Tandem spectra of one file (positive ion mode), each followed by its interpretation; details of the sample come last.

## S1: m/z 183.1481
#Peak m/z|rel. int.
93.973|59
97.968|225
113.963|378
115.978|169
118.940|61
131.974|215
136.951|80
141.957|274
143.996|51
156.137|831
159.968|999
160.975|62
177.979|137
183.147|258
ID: Ion C10H19N2O+, likely [M+H]+ of C10H18N2O; structure open. Some main peaks are unassigned, so the spectrum may be mixed. tR 154 s.

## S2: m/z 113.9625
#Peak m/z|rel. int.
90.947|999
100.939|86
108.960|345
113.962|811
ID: Likely inorganic or metal-containing ion. tR 155 s.

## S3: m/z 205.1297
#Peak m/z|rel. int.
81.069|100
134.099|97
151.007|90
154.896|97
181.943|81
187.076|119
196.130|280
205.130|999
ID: Best ion formula, uncertain: C10H18N2NaO+. Another ion of the same compound would help confirm this. tR 156 s.

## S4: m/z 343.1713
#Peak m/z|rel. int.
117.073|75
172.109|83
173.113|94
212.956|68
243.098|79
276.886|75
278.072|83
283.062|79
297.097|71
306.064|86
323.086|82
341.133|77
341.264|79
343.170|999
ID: Best ion formula, uncertain: C15H28NaO7+. Another ion of the same compound would help confirm this. tR 156 s.

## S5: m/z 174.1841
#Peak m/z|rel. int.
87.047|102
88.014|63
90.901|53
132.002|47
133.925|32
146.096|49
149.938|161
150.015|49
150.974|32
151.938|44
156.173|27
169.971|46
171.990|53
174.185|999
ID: Best ion formula, uncertain: C10H24NO+. This scan alone may not settle the call. tR 157 s.

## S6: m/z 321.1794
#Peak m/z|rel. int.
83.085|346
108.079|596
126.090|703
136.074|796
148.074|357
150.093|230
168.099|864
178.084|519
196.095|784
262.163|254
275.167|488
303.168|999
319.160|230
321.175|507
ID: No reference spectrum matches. No confident formula. Precursor loses H2O to 303.168. tR 158 s.

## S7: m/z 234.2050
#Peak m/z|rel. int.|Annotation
79.052|42|
81.069|36|C6H9+
88.075|62|C4H10NO+
131.044|31|
162.972|19|
166.943|28|
171.085|23|
183.063|41|
186.185|237|C11H24NO+ loss of CH4O2
198.043|39|
203.028|39|
213.924|27|
216.197|33|
234.205|999|C12H28NO3+ (precursor)
ID: Ion C12H28NO3+, likely [M+H]+ of C12H27NO3; structure open. This scan alone may not settle the call. tR 160 s.
Ranked candidates for C12H27NO3 [M+H]+: N,N-bis(2-hydroxyethyl)octan-1-amine oxide, CCCCCCCC[N+]([O-])(CCO)CCO 48% | CCCCC(CC)C[N+]([O-])(CCO)CCO (in silico) 3% | not listed 49%

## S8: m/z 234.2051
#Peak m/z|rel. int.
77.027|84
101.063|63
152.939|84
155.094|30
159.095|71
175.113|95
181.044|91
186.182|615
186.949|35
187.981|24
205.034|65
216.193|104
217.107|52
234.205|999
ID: Composition C12H28NO3+; not identified further. This scan alone may not settle the call. tR 162 s.

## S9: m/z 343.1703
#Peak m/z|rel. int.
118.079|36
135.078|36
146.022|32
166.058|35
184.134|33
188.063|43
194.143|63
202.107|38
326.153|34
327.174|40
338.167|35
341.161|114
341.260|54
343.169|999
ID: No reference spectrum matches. No confident formula. tR 162 s.

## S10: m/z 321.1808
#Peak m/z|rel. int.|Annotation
108.080|440|C7H10N+
126.090|367|C7H12NO+
136.073|827|
150.091|514|C9H12NO+
168.102|673|C9H14NO2+
178.086|999|C10H12NO2+
194.077|198|
196.097|251|
215.122|254|
275.175|382|C16H23N2O2+ loss of CH2O2
293.182|190|C16H25N2O3+ loss of CO
303.171|417|
304.174|188|
321.182|463|C17H25N2O4+ (precursor)
ID: Best ion formula, uncertain: C17H25N2O4+. tR 162 s.

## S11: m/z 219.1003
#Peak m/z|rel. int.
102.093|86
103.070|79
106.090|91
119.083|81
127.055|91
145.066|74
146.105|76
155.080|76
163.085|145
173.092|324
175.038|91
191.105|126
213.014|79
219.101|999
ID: Ion C13H15O3+, likely [M+H]+ of C13H14O3; structure open. tR 166 s.

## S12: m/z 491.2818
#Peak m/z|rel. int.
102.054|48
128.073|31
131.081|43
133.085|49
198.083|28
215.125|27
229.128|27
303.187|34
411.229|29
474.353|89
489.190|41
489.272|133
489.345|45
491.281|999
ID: Best ion formula, uncertain: C22H44NaO10+. Another ion of the same compound would help confirm this. tR 174 s.

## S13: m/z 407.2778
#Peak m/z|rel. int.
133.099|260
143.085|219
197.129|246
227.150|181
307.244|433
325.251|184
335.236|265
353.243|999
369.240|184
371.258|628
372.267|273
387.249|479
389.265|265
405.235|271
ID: Ion C24H39O5+, likely [M+H]+ of C24H38O5; structure open. Some main peaks are unassigned, so the spectrum may be mixed. tR 174 s.

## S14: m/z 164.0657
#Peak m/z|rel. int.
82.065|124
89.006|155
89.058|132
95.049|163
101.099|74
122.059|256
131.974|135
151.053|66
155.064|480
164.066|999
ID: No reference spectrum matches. No confident formula. tR 174 s.

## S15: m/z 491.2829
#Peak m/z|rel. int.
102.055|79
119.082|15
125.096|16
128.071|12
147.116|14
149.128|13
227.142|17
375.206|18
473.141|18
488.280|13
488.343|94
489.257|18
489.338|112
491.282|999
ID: Best ion formula, uncertain: C22H44NaO10+. Another ion of the same compound would help confirm this. tR 178 s.

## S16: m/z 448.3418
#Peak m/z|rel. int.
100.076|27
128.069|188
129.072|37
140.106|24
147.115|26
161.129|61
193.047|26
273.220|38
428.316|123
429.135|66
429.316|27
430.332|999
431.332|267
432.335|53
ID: Best ion formula, uncertain: C27H46NO4+. This scan alone may not settle the call. tR 178 s.

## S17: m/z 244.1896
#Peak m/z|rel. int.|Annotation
81.069|71|C6H9+
86.061|42|
97.064|40|C6H9O+
121.099|79|C9H13+
130.869|40|
163.145|105|
176.075|35|
180.174|107|C12H22N+ loss of CH2O2 + H2O
181.154|48|
198.187|90|
226.179|999|C13H24NO2+ loss of H2O
227.183|187|
239.147|58|
241.128|49|
ID: Ion C13H26NO3+, likely [M+H]+ of C13H25NO3; structure open. This scan alone may not settle the call. tR 179 s.
Ranked candidates for C13H25NO3 [M+H]+: N-Undecanoylglycine, CCCCCCCCCCC(=O)NCC(=O)O 31% | not listed 69%

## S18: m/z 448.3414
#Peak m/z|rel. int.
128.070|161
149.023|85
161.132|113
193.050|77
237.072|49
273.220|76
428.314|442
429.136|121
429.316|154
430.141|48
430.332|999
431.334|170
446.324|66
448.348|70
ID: Composition C27H46NO4+; not identified further. tR 180 s.

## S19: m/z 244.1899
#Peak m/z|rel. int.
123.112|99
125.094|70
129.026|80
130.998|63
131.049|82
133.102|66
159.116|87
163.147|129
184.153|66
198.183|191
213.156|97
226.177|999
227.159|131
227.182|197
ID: Ion C13H26NO3+, likely [M+H]+ of C13H25NO3; structure open. tR 181 s.

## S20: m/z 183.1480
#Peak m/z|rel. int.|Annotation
82.064|50|C5H8N+
85.063|70|C5H9O+ loss of C5H10N2
97.967|231|
113.962|250|
125.957|54|
136.951|50|
141.952|41|
155.971|58|
156.136|999|C9H18NO+ loss of HCN
157.139|66|
159.126|89|
159.969|149|
169.988|58|
183.147|398|C10H19N2O+ (precursor)
ID: Ion C10H19N2O+, likely [M+H]+ of C10H18N2O; structure open. tR 184 s.

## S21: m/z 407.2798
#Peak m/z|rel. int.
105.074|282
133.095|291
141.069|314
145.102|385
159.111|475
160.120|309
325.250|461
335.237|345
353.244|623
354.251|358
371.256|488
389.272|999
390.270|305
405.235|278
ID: Composition C24H39O5+; not identified further. tR 185 s.

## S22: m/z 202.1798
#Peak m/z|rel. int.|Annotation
81.033|23|C5H5O+
125.949|43|
131.951|32|
156.176|104|
156.975|60|
169.120|36|
174.184|373|C10H24NO+ loss of CO
177.964|61|
184.135|16|
184.167|171|C11H22NO+ loss of H2O
202.179|999|C11H24NO2+ (precursor)
ID: Ion C11H24NO2+, likely [M+H]+ of C11H23NO2; structure open. This scan alone may not settle the call. tR 186 s.

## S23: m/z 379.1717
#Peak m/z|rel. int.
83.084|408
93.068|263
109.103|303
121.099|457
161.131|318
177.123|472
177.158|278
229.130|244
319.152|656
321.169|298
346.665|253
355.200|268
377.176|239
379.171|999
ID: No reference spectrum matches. No confident formula. tR 186 s.

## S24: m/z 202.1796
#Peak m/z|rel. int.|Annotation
113.962|11|
132.099|15|
135.070|10|
153.957|12|
155.970|14|
156.174|48|C10H22N+ loss of CH2O2
156.979|15|
157.968|14|
159.927|14|
174.184|277|C10H24NO+ loss of CO
182.958|14|
184.132|11|
184.168|116|C11H22NO+ loss of H2O
202.180|999|C11H24NO2+ (precursor)
ID: Ion C11H24NO2+, likely [M+H]+ of C11H23NO2; structure open. This scan alone may not settle the call. tR 186 s.

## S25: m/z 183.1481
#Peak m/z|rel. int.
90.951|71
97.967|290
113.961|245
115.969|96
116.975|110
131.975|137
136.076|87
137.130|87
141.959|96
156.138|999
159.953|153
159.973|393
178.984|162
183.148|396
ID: Composition C10H19N2O+; not identified further. This scan alone may not settle the call. Some main peaks are unassigned, so the spectrum may be mixed. tR 187 s.

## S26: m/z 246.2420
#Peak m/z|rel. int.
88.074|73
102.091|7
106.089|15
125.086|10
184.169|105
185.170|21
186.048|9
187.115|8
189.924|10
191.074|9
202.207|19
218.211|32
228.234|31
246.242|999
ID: Composition C14H32NO2+; not identified further. This scan alone may not settle the call. tR 187 s.

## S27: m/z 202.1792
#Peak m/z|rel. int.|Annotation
109.099|45|
125.959|46|
132.955|45|
142.049|36|
156.175|156|
174.184|757|C10H24NO+ loss of CO
175.193|79|
176.189|26|
177.955|26|
177.984|40|
184.171|370|
186.795|24|
202.179|999|C11H24NO2+ (precursor)
ID: Ion C11H24NO2+, likely [M+H]+ of C11H23NO2; structure open. This scan alone may not settle the call. tR 188 s.

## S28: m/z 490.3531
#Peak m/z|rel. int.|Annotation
114.054|76|C5H8NO2+
147.115|52|C11H15+
161.132|232|C12H17+
255.209|99|C19H27+
273.222|170|
383.290|56|C26H39O2+
412.323|105|
430.330|498|C27H44NO3+ loss of C2H4O2
431.339|146|C27H45NO3+•
432.337|55|
472.345|137|
487.258|56|
488.341|68|
490.353|999|C29H48NO5+ (precursor)
ID: Ion C29H48NO5+, likely [M+H]+ of C29H47NO5; structure open. Class: Steroids and steroid derivatives. tR 189 s.
Ranked candidates for C29H47NO5 [M+H]+: CC(=O)OC1CC(CO)CNC12OC1CC3C4CCC5CC(O)CCC5(C)C4CCC3(C)C1C2C (in silico) 15% | CC(=O)OC1CCC2(C)C(CCC3C2CCC2(C)C3CC3OC4(NCC(CO)CC4O)C(C)C32)C1 (in silico) 3% | not listed 82%

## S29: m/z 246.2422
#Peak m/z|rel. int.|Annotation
88.075|66|C4H10NO+
89.070|11|
97.029|11|
102.093|18|
124.086|17|
167.037|16|
184.169|154|C11H22NO+ loss of C3H10O
184.202|17|
197.115|15|
223.900|12|
227.071|12|
227.153|17|
228.231|55|C14H30NO+ loss of H2O
246.241|999|C14H32NO2+ (precursor)
ID: Composition C14H32NO2+; not identified further. This scan alone may not settle the call. tR 190 s.
Ranked candidates for C14H28O2 [M+NH4]+: Myristic acid, CCCCCCCCCCCCCC(=O)O 30% | not listed 70%

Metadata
Organism: Homo sapiens
MS platform: maXis
Sample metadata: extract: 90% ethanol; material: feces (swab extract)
Project: AMG 500 09202016
